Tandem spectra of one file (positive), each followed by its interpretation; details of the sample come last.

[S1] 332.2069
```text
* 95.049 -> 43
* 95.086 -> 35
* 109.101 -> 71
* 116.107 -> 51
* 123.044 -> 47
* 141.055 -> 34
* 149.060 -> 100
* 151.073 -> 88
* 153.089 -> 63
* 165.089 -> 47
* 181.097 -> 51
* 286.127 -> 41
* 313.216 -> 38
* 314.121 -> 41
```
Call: Tentative composition C16H30NO6+. Estimated probability 0.63. Eluted at 2.6 min.
Peaks:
95.049 = C6H7O+
95.086 = C7H11+
109.101 = C8H13+
116.107 = C6H14NO+
123.044 = C7H7O2+
141.055 = C7H9O3+
149.060 = C9H9O2+

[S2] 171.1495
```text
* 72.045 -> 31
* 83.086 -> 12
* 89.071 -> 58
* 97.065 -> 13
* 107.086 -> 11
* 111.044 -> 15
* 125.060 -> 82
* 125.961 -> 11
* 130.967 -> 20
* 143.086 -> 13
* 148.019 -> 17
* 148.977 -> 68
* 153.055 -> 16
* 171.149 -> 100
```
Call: Tentative composition C9H19N2O+. Eluted at 2.6 min.

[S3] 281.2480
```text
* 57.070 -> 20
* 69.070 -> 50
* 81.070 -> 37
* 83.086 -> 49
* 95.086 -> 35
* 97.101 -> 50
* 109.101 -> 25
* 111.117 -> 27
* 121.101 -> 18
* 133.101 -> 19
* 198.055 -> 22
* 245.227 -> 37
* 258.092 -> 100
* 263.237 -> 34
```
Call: The ion is C18H33O2+. Estimated probability 1.00. Eluted at 2.6 min.
Peaks:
57.070 = C4H9+
69.070 = C5H9+
81.070 = C6H9+
83.086 = C6H11+
95.086 = C7H11+
97.101 = C7H13+
109.101 = C8H13+
111.117 = C8H15+
245.227 = C18H29+ (2 H2O lost)
263.237 = C18H31O+ (H2O lost)

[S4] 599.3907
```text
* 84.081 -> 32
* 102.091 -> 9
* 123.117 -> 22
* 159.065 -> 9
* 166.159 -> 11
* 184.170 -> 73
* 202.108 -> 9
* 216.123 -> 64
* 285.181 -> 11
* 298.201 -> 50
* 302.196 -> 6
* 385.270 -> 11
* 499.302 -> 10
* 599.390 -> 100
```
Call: Tentative composition C31H55N2O9+. Estimated probability 0.67. Eluted at 2.7 min.
Peaks:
84.081 = C5H10N+
102.091 = C5H12NO+
159.065 = C7H11O4+
166.159 = C11H20N+
184.170 = C11H22NO+
202.108 = C9H16NO4+
216.123 = C10H18NO4+
285.181 = C14H25N2O4+
298.201 = C16H28NO4+
302.196 = C15H28NO5+
385.270 = C20H37N2O5+
499.302 = C25H43N2O8+
599.390 = precursor

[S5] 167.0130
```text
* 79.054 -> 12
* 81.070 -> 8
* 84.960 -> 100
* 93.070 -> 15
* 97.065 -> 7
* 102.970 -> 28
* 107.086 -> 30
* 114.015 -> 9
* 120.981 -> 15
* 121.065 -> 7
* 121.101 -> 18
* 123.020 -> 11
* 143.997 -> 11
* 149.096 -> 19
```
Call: Likely calcium adduct ion: CaC5H7N2O2+. A better scan would help confirm this. Estimated probability 0.87. Eluted at 2.7 min.

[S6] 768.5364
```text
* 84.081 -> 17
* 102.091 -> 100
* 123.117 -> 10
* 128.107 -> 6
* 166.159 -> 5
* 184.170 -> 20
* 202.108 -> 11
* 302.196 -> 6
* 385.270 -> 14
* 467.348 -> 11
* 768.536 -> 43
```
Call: By mass alone: 128.107 C7H14NO+, 102.091 C5H12NO+, 84.081 C5H10N+. Formula: undetermined. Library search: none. Eluted at 2.7 min.

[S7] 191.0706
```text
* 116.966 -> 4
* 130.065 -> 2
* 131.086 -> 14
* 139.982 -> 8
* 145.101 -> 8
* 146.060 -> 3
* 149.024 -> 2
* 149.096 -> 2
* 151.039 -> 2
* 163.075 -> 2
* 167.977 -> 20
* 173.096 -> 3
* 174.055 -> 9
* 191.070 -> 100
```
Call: The ion is C11H11O3+. A better scan would help confirm this. Eluted at 2.7 min.

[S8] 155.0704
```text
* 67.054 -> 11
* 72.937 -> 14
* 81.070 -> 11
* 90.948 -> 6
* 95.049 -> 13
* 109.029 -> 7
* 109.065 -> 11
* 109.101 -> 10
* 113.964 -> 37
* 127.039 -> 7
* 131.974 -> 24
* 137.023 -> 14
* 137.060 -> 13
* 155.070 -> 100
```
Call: The ion is C8H11O3+. Eluted at 2.8 min.

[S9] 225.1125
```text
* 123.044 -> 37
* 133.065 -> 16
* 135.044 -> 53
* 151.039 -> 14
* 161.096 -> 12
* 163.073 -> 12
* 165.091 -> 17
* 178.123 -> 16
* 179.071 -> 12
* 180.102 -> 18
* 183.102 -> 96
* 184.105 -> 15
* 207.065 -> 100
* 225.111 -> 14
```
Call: Ion C12H17O4+, likely [M+H]+ of C12H16O4; structure open. Estimated probability 0.90. Eluted at 2.8 min.
Peaks:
123.044 = C7H7O2+
133.065 = C9H9O+ (C3H8O3 lost)
135.044 = C8H7O2+ (C4H10O2 lost)
151.039 = C8H7O3+ (C4H10O lost)
161.096 = C11H13O+ (CH2O2 + H2O lost)
165.091 = C10H13O2+ (C2H4O2 lost)
179.071 = C10H11O3+ (C2H6O lost)
183.102 = C10H15O3+ (C2H2O lost)
225.111 = precursor

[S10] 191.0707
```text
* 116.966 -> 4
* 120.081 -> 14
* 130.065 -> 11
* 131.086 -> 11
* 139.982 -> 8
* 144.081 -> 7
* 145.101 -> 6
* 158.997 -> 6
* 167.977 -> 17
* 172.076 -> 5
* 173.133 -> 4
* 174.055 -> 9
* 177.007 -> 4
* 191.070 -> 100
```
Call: By mass alone: 131.086 C10H11+, 130.065 C9H8N+. Formula: undetermined. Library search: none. Eluted at 2.9 min.

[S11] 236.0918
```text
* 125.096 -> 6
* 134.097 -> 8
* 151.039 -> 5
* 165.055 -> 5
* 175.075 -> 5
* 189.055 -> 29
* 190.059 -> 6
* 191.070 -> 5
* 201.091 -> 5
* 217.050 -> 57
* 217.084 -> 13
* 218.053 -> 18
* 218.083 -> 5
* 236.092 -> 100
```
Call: The ion is C12H14NO4+. A better scan would help confirm this. Eluted at 2.9 min.

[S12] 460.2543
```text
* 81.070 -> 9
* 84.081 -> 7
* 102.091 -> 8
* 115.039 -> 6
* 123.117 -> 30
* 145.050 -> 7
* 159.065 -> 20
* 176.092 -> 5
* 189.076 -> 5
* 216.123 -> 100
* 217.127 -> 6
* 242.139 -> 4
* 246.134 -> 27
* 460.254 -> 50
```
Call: Tentative composition C22H38NO9+. Estimated probability 0.75. Eluted at 3.0 min.
Peaks:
81.070 = C6H9+
84.081 = C5H10N+
102.091 = C5H12NO+
115.039 = C5H7O3+
145.050 = C6H9O4+
159.065 = C7H11O4+
176.092 = C7H14NO4+
189.076 = C8H13O5+
216.123 = C10H18NO4+
242.139 = C12H20NO4+
246.134 = C11H20NO5+
460.254 = precursor

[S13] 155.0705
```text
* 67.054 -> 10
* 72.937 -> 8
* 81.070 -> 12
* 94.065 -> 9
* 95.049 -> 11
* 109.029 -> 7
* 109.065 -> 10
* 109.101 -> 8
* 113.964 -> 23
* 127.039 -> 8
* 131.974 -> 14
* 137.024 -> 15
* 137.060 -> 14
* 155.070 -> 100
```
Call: Tentative composition C8H11O3+. Eluted at 3.2 min.

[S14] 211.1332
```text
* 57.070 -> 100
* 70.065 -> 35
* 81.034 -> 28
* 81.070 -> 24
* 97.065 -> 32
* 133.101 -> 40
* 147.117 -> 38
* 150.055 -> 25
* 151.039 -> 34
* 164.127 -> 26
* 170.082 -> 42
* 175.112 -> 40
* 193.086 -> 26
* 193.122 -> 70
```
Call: Mass differences fit H2O to 193.122, 2 H2O to 175.112, CH2O2 + H2O to 147.117. By mass alone: 147.117 C11H15+, 97.065 C6H9O+, 81.070 C6H9+, 81.034 C5H5O+, 57.070 C4H9+. Formula: undetermined. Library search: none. Eluted at 3.2 min.

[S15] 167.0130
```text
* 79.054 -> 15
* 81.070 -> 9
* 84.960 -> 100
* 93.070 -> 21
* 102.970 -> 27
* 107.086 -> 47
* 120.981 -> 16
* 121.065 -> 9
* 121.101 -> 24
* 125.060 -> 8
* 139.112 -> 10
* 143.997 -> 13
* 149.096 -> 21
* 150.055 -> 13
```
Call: Reads as inorganic or metal-containing ion. A better scan would help confirm this. Estimated probability 0.78. Eluted at 3.2 min.

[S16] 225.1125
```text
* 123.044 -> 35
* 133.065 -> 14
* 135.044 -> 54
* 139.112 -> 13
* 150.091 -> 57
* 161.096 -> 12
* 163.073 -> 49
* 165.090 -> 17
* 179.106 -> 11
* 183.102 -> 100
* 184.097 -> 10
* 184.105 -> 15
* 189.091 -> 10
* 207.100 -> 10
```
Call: Ion C12H17O4+, likely [M+H]+ of C12H16O4; structure open. Estimated probability 0.83. Eluted at 3.2 min.
Peaks:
123.044 = C7H7O2+
133.065 = C9H9O+ (C3H8O3 lost)
135.044 = C8H7O2+ (C4H10O2 lost)
139.112 = C9H15O+ (C3H2O3 lost)
161.096 = C11H13O+ (CH2O2 + H2O lost)
165.090 = C10H13O2+ (C2H4O2 lost)
179.106 = C11H15O2+ (CH2O2 lost)
183.102 = C10H15O3+ (C2H2O lost)
189.091 = C12H13O2+ (2 H2O lost)

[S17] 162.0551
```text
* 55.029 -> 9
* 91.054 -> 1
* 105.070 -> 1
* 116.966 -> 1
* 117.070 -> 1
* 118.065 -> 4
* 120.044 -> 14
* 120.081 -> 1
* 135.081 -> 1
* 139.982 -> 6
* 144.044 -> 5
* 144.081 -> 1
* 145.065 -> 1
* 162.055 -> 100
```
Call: Tentative composition C9H8NO2+. Estimated probability 0.90. Eluted at 3.3 min.
Peaks:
91.054 = C7H7+ (C2HNO2 lost)
118.065 = C8H8N+ (CO2 lost)
120.044 = C7H6NO+ (C2H2O lost)
144.044 = C9H6NO+ (H2O lost)
162.055 = precursor
Candidates, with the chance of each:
0.08 4-Acetamidobenzoic acid, CC(=O)Nc1ccc(C(=O)O)cc1 as [M+H-H2O]+
0.04 2,4-Quinolinediol, Oc1cc(O)c2ccccc2n1 as [M+H]+
0.88 other

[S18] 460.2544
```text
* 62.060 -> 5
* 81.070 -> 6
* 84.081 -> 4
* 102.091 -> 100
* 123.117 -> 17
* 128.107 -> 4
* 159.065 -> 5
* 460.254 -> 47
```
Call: Tentative composition C22H38NO9+. A better scan would help confirm this. Estimated probability 0.74. Eluted at 3.3 min.
Peaks:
62.060 = C2H8NO+
81.070 = C6H9+
84.081 = C5H10N+
102.091 = C5H12NO+
128.107 = C7H14NO+
159.065 = C7H11O4+
460.254 = precursor

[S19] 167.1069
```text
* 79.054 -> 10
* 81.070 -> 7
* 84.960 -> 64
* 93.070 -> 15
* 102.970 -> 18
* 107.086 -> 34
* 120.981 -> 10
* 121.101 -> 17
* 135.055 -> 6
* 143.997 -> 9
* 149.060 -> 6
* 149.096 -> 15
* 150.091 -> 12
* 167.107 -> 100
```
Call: Ion C10H15O2+, likely [M+H]+ of C10H14O2; structure open. Eluted at 3.4 min.

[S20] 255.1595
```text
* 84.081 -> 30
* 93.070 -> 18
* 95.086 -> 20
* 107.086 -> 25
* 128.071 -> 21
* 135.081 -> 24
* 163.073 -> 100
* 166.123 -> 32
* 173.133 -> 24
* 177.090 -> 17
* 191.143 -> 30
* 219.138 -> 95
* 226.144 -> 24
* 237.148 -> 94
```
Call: Mass differences fit H2O to 237.148, 2 H2O to 219.138, CH2O2 + H2O to 191.143. By mass alone: 135.081 C9H11O+, 107.086 C8H11+, 95.086 C7H11+, 93.070 C7H9+, 84.081 C5H10N+. Formula: undetermined. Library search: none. Eluted at 3.4 min.

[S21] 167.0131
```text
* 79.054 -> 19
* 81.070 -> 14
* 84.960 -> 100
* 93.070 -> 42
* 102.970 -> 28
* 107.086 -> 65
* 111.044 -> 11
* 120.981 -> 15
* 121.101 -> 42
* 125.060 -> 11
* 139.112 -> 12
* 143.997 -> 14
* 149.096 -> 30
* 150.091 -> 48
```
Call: Reads as inorganic or metal-containing ion. A better scan would help confirm this. Estimated probability 0.78. Eluted at 3.4 min.

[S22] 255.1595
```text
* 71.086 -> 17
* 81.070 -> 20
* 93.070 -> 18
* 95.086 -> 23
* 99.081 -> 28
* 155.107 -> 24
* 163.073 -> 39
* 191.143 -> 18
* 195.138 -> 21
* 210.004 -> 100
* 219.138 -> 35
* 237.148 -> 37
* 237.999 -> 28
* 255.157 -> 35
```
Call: Tentative composition C14H23O4+. Estimated probability 0.88. Eluted at 3.7 min.
Peaks:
71.086 = C5H11+
81.070 = C6H9+
93.070 = C7H9+
95.086 = C7H11+
99.081 = C6H11O+
155.107 = C9H15O2+
191.143 = C13H19O+ (CH2O2 + H2O lost)
195.138 = C12H19O2+ (C2H4O2 lost)
219.138 = C14H19O2+ (2 H2O lost)
255.157 = precursor

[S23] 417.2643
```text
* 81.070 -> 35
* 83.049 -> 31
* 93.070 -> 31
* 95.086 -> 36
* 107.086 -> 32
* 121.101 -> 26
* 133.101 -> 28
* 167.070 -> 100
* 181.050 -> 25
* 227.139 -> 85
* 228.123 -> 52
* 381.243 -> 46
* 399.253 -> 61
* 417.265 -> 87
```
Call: Tentative composition C25H37O5+. A better scan would help confirm this. Estimated probability 0.90. Eluted at 3.7 min.
Peaks:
81.070 = C6H9+
83.049 = C5H7O+
93.070 = C7H9+
95.086 = C7H11+
107.086 = C8H11+
167.070 = C9H11O3+
181.050 = C9H9O4+
381.243 = C25H33O3+ (2 H2O lost)
399.253 = C25H35O4+ (H2O lost)
417.265 = precursor

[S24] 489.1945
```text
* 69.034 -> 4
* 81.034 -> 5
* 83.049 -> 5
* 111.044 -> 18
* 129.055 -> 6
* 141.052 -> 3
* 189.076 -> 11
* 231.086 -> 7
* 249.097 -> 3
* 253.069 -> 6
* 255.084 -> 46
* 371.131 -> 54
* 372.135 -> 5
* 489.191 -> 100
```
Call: By mass alone: 129.055 C6H9O3+, 111.044 C6H7O2+, 83.049 C5H7O+, 81.034 C5H5O+, 69.034 C4H5O+. Candidate ion formulas, none certain: C20H34NaO12+ (score 0.44, explains 90%); C26H33O7S+ (score 0.24, explains 91%). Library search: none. Eluted at 3.7 min.

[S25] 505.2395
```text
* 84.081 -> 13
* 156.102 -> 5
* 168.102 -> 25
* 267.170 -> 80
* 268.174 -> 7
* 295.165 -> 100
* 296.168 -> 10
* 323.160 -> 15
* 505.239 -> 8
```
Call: By mass alone: 84.081 C5H10N+. Candidate ion formulas, none certain: C23H41N2O6S2+ (score 0.15, explains 100%). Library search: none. Eluted at 3.7 min.

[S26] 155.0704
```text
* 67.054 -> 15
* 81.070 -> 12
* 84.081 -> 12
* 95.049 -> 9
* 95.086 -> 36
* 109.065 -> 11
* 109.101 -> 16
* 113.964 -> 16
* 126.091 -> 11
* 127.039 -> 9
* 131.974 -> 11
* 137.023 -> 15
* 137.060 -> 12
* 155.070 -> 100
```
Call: Mass differences fit H2O to 137.060, CH2O2 to 109.065, C2H4O2 to 95.049, C2H2O3 to 81.070. By mass alone: 137.060 C8H9O2+, 127.039 C6H7O3+, 109.065 C7H9O+, 95.086 C7H11+, 95.049 C6H7O+, 81.070 C6H9+, 67.054 C5H7+. Formula: undetermined. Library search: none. Eluted at 3.8 min.

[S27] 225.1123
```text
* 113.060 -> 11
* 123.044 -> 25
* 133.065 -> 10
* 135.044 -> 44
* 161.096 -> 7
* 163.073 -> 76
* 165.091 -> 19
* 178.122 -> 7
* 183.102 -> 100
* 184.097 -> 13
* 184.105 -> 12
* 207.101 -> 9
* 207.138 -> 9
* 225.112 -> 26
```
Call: Ion C12H17O4+, likely [M+H]+ of C12H16O4; structure open. Estimated probability 0.86. Eluted at 3.8 min.
Peaks:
113.060 = C6H9O2+
123.044 = C7H7O2+
133.065 = C9H9O+ (C3H8O3 lost)
135.044 = C8H7O2+ (C4H10O2 lost)
161.096 = C11H13O+ (CH2O2 + H2O lost)
165.091 = C10H13O2+ (C2H4O2 lost)
183.102 = C10H15O3+ (C2H2O lost)
207.101 = C12H15O3+ (H2O lost)
225.112 = precursor

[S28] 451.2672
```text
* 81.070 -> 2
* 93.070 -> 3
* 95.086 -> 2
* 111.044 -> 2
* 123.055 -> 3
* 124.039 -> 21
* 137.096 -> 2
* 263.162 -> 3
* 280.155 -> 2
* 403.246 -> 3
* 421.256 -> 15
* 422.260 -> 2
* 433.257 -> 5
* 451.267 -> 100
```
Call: Mass differences fit H2O to 433.257, CH2O to 421.256. By mass alone: 137.096 C9H13O+, 124.039 C6H6NO2+, 123.055 C6H7N2O+, 111.044 C6H7O2+, 95.086 C7H11+, 93.070 C7H9+, 81.070 C6H9+. Candidate ion formulas, none certain: C21H35N6O5+ (score 0.28, explains 92%). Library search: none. Eluted at 3.9 min.

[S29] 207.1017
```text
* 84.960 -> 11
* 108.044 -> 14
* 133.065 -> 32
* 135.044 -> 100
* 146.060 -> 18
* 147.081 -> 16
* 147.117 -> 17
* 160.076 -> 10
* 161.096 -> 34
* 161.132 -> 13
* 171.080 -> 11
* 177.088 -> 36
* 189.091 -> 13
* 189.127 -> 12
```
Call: Mass differences fit H2O to 189.091, 2 H2O to 171.080, CH2O2 to 161.096, C2H4O2 to 147.081. By mass alone: 147.117 C11H15+. Formula: undetermined. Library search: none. Eluted at 4.0 min.

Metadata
Organism or sample type: Alternaria
MS platform: Q Exactive
Preparation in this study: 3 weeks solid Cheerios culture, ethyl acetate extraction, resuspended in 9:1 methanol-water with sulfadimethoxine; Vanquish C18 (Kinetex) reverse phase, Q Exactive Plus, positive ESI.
Sample metadata: time: 3 weeks; method: C18 reverse phase, positive ESI, Q Exactive; material: fungal culture extract; extract: ethyl acetate
Project: Chemical and Genetic Fungal Diversity
